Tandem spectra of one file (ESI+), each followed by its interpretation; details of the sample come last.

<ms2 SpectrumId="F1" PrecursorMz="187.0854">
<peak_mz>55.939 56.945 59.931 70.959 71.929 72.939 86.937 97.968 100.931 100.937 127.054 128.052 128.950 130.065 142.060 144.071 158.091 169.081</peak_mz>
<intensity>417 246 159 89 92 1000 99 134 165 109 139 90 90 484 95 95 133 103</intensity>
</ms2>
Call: Small ions: 130.065 C9H8N+, 127.054 C10H7+. Observed at 4.9 min.

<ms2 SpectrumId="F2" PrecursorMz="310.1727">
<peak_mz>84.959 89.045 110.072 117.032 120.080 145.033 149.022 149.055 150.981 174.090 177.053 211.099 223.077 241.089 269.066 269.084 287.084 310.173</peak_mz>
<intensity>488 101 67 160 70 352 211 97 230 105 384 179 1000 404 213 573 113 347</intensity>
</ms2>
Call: Ion formula probably C13H25N3NaO4+. This ion alone may not settle the call. Some main peaks are unassigned, so the spectrum may be mixed. Observed at 4.9 min.

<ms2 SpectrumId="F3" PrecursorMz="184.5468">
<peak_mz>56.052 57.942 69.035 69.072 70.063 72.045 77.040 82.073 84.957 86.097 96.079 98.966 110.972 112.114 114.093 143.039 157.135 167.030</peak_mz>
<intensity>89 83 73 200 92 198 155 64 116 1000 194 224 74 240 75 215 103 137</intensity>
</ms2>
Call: No annotation. Observed at 4.9 min.

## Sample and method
Source given for the study: vinegar
Instrument: Agilent 5977B,  TripleTOF5600
Material: commercial vinegar
Study: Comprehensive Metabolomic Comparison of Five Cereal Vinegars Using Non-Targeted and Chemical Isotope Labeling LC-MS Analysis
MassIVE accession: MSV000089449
